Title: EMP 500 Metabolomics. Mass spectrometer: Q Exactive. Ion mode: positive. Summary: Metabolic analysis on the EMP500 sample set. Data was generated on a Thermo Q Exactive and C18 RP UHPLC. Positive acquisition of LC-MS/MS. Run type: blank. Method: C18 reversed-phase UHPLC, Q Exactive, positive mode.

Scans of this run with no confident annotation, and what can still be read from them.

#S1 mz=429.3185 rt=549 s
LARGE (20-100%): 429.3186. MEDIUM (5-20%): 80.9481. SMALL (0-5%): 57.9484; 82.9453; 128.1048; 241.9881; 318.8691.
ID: Composition C22H46NaO6+; not identified further. Another ion of the same compound would help confirm this.

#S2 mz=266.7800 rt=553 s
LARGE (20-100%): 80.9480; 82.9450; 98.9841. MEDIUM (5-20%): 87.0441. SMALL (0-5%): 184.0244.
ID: Reads as inorganic or metal-containing ion.

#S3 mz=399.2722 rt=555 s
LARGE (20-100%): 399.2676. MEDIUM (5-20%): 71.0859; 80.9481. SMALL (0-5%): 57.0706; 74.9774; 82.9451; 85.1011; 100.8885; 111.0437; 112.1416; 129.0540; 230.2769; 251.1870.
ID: No confident match or formula.

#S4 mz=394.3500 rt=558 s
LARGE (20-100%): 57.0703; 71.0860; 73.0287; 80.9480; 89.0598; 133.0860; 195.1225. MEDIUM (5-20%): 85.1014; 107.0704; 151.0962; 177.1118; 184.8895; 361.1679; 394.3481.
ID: Unassigned.

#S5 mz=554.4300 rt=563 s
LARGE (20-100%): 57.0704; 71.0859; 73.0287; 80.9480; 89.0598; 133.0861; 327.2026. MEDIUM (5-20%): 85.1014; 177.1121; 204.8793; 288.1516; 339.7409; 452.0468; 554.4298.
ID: Not annotated.

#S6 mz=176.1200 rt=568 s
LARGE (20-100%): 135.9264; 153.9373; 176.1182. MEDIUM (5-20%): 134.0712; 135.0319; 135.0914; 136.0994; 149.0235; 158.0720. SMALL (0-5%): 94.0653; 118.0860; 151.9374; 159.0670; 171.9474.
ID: No annotation.

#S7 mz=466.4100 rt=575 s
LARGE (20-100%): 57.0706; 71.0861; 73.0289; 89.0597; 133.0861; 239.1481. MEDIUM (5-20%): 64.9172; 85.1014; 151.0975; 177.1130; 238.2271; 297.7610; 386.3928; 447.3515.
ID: Fragments: 85.1014 C6H13+, 73.0289 C3H5O2+, 71.0861 C5H11+, 57.0706 C4H9+. [M+NH4]+ of C25H52O6; a weak lead is CCCCCCCCCCCCCCCOCCOCCOCCOCCOCCO or something close to it. Likely class: Organooxygen compounds.
Structure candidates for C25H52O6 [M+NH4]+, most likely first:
CCCCCCCCCCCCCCCOCCOCCOCCOCCOCCO: 0.53
not listed: 0.47

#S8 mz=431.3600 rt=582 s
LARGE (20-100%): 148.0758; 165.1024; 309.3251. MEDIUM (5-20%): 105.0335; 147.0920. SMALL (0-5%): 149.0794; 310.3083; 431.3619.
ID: No confident match or formula.
